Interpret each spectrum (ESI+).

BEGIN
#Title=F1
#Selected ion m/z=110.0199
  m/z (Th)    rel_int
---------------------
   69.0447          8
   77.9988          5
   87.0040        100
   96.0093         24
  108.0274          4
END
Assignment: Likely magnesium adduct ion: MgC2H4N3O+. This scan alone may not settle the call. (p = 0.90). Eluted at 14.9 min.

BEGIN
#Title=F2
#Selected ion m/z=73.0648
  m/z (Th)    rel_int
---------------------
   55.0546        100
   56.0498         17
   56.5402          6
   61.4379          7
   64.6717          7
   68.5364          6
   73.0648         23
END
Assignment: Likely formula C4H8O ([M+H]+, ion C4H9O+). Class: Organooxygen compounds. (p = 0.95). Eluted at 14.8 min.
Annotated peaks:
  m/z 73.0648 C4H9O+ precursor
  m/z 55.0546 C4H7+ loss of H2O
Ranked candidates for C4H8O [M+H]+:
  2-methylpropanal, CC(C)C=O, p=0.29
  Butanone, CCC(C)=O, p=0.16
  Butanal, CCCC=O, p=0.14
  not listed, p=0.41

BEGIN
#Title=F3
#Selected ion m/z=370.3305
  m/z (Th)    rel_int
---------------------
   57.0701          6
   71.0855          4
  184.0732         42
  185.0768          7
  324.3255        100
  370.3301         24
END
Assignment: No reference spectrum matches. Formula: undetermined. Precursor loses CH2O2 to 324.3255. Small ions: 57.0701 C4H9+. Eluted at 14.7 min.

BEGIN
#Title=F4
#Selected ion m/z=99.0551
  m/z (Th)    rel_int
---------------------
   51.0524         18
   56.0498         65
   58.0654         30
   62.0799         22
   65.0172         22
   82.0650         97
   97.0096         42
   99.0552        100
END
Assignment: Best ion formula, uncertain: C4H7N2O+. This scan alone may not settle the call. Eluted at 14.5 min.

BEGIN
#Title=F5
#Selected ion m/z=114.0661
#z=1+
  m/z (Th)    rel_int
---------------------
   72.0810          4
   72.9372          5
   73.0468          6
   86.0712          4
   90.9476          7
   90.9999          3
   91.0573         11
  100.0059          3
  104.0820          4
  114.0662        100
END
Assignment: Ion formula C4H8N3O+; adduct and structure open. Eluted at 14.7 min.

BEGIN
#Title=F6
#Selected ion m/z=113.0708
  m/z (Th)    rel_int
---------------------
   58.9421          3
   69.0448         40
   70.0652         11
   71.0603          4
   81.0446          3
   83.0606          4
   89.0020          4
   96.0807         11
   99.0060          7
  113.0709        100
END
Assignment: Likely formula C5H8N2O ([M+H]+, ion C5H9N2O+). (p = 0.84). Eluted at 14.4 min.
Annotated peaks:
  m/z 113.0709 C5H9N2O+ precursor
  m/z 83.0606 C4H7N2+ loss of CH2O
  m/z 81.0446 C4H5N2+ loss of CH4O
  m/z 71.0603 C3H7N2+ loss of C2H2O
  m/z 70.0652 C4H8N+ loss of HNCO
  m/z 69.0448 C3H5N2+ loss of C2H4O
Ranked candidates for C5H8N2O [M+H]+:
  OCCn1ccnc1, p=0.45
  not listed, p=0.55

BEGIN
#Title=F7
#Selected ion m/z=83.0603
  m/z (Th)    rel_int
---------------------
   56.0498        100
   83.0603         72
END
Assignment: [M+H]+ of C4H6N2; best candidate, uncertain: Fomepizole, Cc1cn[nH]c1. Class: Azoles. This scan alone may not settle the call. (p = 0.64). Eluted at 14.7 min.
Annotated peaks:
  m/z 83.0603 C4H7N2+ precursor
  m/z 56.0498 C3H6N+ loss of HCN
Ranked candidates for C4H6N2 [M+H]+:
  Fomepizole, Cc1cn[nH]c1, p=0.64
  4-methylimidazole, Cc1cnc[nH]1, p=0.05
  not listed, p=0.31

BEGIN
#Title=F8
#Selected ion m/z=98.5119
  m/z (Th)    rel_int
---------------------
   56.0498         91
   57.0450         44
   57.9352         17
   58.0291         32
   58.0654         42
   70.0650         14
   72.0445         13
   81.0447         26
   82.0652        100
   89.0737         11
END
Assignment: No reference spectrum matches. Formula: undetermined. Eluted at 14.4 min.

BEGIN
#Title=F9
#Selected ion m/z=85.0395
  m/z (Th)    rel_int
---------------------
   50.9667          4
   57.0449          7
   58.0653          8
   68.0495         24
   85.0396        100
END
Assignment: Likely formula C3H4N2O ([M+H]+, ion C3H5N2O+). Eluted at 14.8 min.

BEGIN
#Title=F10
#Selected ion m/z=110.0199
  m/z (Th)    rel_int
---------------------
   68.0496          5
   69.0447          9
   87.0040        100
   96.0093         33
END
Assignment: Likely magnesium adduct ion: MgC2H4N3O+. This scan alone may not settle the call. (p = 0.90). Eluted at 14.6 min.

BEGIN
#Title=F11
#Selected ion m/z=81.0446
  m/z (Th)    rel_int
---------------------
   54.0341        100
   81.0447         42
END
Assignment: Likely formula C4H4N2 ([M+H]+, ion C4H5N2+). This scan alone may not settle the call. (p = 0.91). Eluted at 14.6 min.
Annotated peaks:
  m/z 81.0447 C4H5N2+ precursor
  m/z 54.0341 C3H4N+ loss of HCN
Ranked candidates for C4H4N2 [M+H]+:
  Pyrimidine, c1cncnc1, p=0.30
  Pyrazine, c1cnccn1, p=0.26
  Pyridazine, c1ccnnc1, p=0.08
  not listed, p=0.36

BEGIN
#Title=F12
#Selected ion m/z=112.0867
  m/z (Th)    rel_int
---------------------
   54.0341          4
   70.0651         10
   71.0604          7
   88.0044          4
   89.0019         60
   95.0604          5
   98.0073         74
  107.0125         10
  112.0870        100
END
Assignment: Likely formula C5H9N3 ([M+H]+, ion C5H10N3+). Some main peaks are unassigned, so the spectrum may be mixed. Eluted at 14.5 min.

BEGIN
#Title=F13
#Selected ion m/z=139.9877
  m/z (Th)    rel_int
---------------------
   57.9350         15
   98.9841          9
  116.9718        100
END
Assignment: Reads as inorganic or metal-containing ion. This scan alone may not settle the call. (p = 0.78). Eluted at 14.7 min.

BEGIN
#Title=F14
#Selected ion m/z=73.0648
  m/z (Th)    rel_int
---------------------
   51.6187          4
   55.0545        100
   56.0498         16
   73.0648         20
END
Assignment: Likely formula C4H8O ([M+H]+, ion C4H9O+). Class: Organooxygen compounds. (p = 0.95). Eluted at 14.5 min.
Annotated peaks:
  m/z 73.0648 C4H9O+ precursor
  m/z 55.0545 C4H7+ loss of H2O
Ranked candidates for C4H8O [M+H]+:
  2-methylpropanal, CC(C)C=O, p=0.29
  Butanone, CCC(C)=O, p=0.16
  Butanal, CCCC=O, p=0.14
  not listed, p=0.41

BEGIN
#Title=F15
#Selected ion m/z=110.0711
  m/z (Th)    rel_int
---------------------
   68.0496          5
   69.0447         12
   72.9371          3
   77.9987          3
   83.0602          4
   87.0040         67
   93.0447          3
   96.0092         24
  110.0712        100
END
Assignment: Likely formula C5H7N3 ([M+H]+, ion C5H8N3+). Eluted at 14.7 min.

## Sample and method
Organism or sample type: Homo sapiens
Preparation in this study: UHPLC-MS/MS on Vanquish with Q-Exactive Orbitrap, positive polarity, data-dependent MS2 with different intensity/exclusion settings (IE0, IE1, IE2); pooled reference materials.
Treatment: omnivore diet
Method: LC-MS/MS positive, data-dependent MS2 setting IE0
Extract: wet
Material: stool
Title: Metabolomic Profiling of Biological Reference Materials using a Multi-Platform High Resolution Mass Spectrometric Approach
Tags: Metabolomics, Biofluid
MassIVE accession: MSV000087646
